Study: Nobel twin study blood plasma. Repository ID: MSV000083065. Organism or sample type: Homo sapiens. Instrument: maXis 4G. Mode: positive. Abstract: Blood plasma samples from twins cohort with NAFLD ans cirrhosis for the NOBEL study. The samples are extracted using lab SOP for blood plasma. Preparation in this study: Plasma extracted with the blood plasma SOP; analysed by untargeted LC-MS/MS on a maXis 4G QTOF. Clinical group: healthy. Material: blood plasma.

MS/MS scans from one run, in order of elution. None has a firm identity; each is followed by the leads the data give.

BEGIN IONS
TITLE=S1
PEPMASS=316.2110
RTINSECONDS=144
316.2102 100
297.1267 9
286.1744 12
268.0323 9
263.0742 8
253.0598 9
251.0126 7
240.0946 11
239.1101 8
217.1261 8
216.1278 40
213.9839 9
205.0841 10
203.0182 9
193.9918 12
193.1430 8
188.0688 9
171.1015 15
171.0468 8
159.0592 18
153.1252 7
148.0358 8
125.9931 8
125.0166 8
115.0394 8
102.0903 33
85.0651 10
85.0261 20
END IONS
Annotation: Ion formula probably C16H30NO5+.

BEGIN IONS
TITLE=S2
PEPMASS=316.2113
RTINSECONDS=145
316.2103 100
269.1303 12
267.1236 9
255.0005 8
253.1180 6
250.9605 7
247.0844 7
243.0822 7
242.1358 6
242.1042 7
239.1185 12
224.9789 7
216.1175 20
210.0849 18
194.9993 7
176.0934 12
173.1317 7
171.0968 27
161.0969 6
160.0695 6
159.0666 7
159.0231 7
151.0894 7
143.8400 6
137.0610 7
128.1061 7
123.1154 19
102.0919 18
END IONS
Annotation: Ion formula probably C16H30NO5+. A better scan would help confirm this.

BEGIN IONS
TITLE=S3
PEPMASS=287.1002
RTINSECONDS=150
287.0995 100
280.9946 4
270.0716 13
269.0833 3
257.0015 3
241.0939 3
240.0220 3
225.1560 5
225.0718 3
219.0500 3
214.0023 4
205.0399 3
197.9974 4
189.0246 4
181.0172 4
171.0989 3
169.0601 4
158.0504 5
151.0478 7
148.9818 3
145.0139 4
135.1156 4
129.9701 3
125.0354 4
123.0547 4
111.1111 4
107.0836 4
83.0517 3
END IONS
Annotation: Ion formula probably C13H16N2NaO4+. A better scan would help confirm this.

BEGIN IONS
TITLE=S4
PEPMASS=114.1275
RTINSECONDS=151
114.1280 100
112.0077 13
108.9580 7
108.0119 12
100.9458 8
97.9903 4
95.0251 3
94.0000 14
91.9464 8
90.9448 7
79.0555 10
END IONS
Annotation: Ion formula probably C7H16N+.

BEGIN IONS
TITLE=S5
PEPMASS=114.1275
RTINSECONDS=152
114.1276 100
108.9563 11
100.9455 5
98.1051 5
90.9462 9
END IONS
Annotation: Ion formula C7H16N+; adduct and structure open.

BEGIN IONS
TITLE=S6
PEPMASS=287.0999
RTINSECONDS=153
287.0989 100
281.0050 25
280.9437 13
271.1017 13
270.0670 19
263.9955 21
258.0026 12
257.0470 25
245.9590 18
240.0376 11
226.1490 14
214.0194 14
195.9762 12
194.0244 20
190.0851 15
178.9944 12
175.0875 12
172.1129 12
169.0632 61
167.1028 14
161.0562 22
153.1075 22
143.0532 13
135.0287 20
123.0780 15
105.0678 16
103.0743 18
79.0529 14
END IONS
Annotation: Ion formula C13H16N2NaO4+; adduct and structure open. A better scan would help confirm this.

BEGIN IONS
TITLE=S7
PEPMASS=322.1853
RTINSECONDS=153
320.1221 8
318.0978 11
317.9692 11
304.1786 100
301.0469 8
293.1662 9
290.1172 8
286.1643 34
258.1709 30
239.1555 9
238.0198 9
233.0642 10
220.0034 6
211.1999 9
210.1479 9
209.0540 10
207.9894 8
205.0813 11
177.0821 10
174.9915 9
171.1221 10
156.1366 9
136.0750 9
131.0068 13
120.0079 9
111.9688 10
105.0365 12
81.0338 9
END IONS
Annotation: Mass differences fit 2 H2O to 286.1643. Fragments with one fitting formula: 81.0338 C5H5O+.

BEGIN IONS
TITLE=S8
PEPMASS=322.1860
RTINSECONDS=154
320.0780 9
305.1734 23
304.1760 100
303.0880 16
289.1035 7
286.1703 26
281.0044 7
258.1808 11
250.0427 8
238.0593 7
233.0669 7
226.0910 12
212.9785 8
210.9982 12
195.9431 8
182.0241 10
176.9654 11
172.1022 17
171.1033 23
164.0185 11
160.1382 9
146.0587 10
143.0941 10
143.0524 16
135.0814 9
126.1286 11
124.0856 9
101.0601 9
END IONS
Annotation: Mass differences fit H2O to 304.1760.

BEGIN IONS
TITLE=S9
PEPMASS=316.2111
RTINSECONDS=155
316.2126 100 C16H30NO5+ precursor
296.9889 2
291.0707 3
288.9893 3
257.9992 3
254.0448 2
249.0564 3
243.0323 3
239.0888 3
219.2038 3
201.1299 3
199.0613 3
199.0151 3
193.0019 2
192.8790 2
185.9860 4
171.0985 7
154.9794 3
146.9986 4
135.1092 2
133.0469 4
130.9954 2
128.1083 6
123.1123 8
115.0364 2
103.0954 5
102.0908 44 C5H12NO+
81.0671 5
END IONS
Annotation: Likely formula C16H29NO5 ([M+H]+, ion C16H30NO5+). A better scan would help confirm this. (p = 0.74).
Structure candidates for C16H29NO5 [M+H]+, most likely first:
COC(=O)CCC(=O)OCCN1C(C)(C)CC(O)CC1(C)C (0.16)
not listed (0.84)

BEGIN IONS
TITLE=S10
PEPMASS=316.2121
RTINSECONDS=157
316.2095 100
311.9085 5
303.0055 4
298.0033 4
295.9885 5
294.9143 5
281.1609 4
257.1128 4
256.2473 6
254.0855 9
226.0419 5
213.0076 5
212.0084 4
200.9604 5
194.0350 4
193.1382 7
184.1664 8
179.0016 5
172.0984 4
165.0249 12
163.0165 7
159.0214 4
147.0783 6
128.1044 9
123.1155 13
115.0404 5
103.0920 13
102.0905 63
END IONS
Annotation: Ion formula probably C16H30NO5+. A better scan would help confirm this.

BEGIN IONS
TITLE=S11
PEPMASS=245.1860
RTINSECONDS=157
245.1862 63 C12H25N2O3+ precursor
240.0009 7
239.0343 7
230.0647 6
226.0546 6
223.0770 8
221.0101 8
217.0423 6
203.9561 7
203.0357 4
199.1794 8 C11H23N2O+ (loss of CH2O2)
199.0274 9
185.0349 8
179.0218 6
178.0348 8
162.9953 7
147.9833 16
143.0023 6
133.9875 7
133.1048 4
132.1043 7
131.0544 7
102.0538 9 C4H8NO2+
99.0224 6
98.9864 9
87.0984 10
86.0967 100 C5H12N+
84.9584 8
END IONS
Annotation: Tentatively Leucylleucine, CC(C)CC(N)C(=O)NC(CC(C)C)C(=O)O or a related isomer (C12H24N2O3, [M+H]+). (p = 0.56).
Structure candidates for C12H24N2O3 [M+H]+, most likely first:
Leucylleucine, CC(C)CC(N)C(=O)NC(CC(C)C)C(=O)O (0.26)
H-Leu-Ile-OH, CCC(C)C(NC(=O)C(N)CC(C)C)C(=O)O (0.13)
H-Ile-Leu-OH, CCC(C)C(N)C(=O)NC(CC(C)C)C(=O)O (0.04)
not listed (0.57)

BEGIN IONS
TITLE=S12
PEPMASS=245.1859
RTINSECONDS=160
245.1859 39 C12H25N2O3+ precursor
243.0070 4
229.0496 6
228.9610 5
228.1809 6
227.1666 4
214.0336 4
210.1510 11
204.9906 9
199.1862 5
198.8635 5
198.1152 4
187.1064 5 C8H15N2O3+ (loss of C4H10)
185.1158 6 C10H17O3+ (loss of C2H8N2)
181.0090 4
169.0890 6
167.0167 6
151.1076 4
148.9766 5
137.0569 4
132.9572 3
127.9702 5
123.0890 4
113.9676 5
110.0713 6
102.0899 3
98.9869 7
86.0960 100 C5H12N+
END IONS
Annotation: Tentatively Leucylleucine, CC(C)CC(N)C(=O)NC(CC(C)C)C(=O)O or a related isomer (C12H24N2O3, [M+H]+). (p = 0.56).
Structure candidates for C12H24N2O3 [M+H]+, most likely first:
Leucylleucine, CC(C)CC(N)C(=O)NC(CC(C)C)C(=O)O (0.17)
H-Leu-Ile-OH, CCC(C)C(NC(=O)C(N)CC(C)C)C(=O)O (0.05)
not listed (0.78)

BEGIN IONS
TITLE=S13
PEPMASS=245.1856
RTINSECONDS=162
245.1868 67 C12H25N2O3+ precursor
221.9958 9
206.9766 7
204.9759 9
200.0525 10
198.0307 9
193.9140 10
187.1313 11
184.9711 11
183.9998 10
183.9615 9
182.0402 9
181.0265 19
171.0515 11
169.0825 10
159.0999 12
157.0178 7
147.9797 12
147.0716 9
144.9907 8
132.1013 9 C6H14NO2+
130.0504 38 C5H8NO3+
111.0472 9
109.0711 9
87.0989 9
86.0955 100 C5H12N+
83.0189 8
82.9450 12
END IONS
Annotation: Likely formula C12H24N2O3 ([M+H]+, ion C12H25N2O3+). (p = 0.84).
Structure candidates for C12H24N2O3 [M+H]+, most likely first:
Leucylleucine, CC(C)CC(N)C(=O)NC(CC(C)C)C(=O)O (0.18)
H-Leu-Ile-OH, CCC(C)C(NC(=O)C(N)CC(C)C)C(=O)O (0.05)
not listed (0.77)

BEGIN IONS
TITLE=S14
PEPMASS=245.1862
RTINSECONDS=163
245.1858 43 C12H25N2O3+ precursor
227.1185 8
221.0310 6
213.1461 7
202.9976 5
198.1522 8
190.9500 6
182.9920 8
165.0543 9
147.0776 4
143.9935 6
141.9552 4
133.9663 6
132.1007 14 C6H14NO2+
130.0461 7
129.0627 7
116.9315 6
107.0835 4
106.0860 12 C4H12NO2+
87.1004 14
86.0964 100 C5H12N+
86.0752 10
END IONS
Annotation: Likely formula C12H24N2O3 ([M+H]+, ion C12H25N2O3+). (p = 0.85).
Structure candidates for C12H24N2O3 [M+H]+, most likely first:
Leucylleucine, CC(C)CC(N)C(=O)NC(CC(C)C)C(=O)O (0.23)
2-[[(2S)-2-amino-4-methylpentanoyl]amino]hexanoic acid, CCCCC(NC(=O)C(N)CC(C)C)C(=O)O (0.06)
H-Leu-Ile-OH, CCC(C)C(NC(=O)C(N)CC(C)C)C(=O)O (0.06)
not listed (0.65)

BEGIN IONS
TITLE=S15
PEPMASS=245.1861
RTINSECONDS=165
245.1854 46 C12H25N2O3+ precursor
227.1776 3
202.9979 3
132.1034 11
124.0885 3
87.0980 9
86.0959 100 C5H12N+
END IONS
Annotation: Likely formula C12H24N2O3 ([M+H]+, ion C12H25N2O3+). A better scan would help confirm this. (p = 0.84).
Structure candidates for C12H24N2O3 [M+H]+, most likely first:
Leucylleucine, CC(C)CC(N)C(=O)NC(CC(C)C)C(=O)O (0.24)
H-Leu-Ile-OH, CCC(C)C(NC(=O)C(N)CC(C)C)C(=O)O (0.09)
H-Ile-Leu-OH, CCC(C)C(N)C(=O)NC(CC(C)C)C(=O)O (0.04)
not listed (0.63)

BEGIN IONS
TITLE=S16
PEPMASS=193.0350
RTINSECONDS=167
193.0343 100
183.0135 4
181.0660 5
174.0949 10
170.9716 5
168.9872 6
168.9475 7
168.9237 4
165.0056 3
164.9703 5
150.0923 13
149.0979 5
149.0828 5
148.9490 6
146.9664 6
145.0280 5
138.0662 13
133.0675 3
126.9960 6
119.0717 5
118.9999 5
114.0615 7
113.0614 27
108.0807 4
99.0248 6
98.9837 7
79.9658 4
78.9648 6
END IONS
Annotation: Not annotated.

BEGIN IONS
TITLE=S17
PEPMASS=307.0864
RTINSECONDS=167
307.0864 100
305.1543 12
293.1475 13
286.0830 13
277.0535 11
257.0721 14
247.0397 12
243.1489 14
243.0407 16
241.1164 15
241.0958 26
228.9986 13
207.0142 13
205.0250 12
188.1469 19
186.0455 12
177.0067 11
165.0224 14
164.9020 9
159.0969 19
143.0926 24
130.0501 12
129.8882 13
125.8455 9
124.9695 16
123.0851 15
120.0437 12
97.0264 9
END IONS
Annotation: Ion formula probably C13H15N4O3S+. A better scan would help confirm this.

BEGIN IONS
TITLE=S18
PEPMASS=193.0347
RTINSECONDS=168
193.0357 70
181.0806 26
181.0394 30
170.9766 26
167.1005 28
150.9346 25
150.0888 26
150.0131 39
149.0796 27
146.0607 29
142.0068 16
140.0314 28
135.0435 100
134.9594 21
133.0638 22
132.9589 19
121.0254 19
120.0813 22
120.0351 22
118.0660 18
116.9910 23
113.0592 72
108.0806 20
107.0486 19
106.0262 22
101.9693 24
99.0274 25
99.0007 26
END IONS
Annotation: Unassigned.

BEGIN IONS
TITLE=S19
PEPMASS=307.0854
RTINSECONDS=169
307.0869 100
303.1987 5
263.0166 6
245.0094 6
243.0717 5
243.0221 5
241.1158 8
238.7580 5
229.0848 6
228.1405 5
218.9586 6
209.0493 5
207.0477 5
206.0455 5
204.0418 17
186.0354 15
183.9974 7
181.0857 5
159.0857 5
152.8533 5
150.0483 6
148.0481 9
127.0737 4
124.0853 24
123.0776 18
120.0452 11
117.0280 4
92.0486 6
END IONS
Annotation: Likely formula C13H14N4O3S ([M+H]+, ion C13H15N4O3S+).
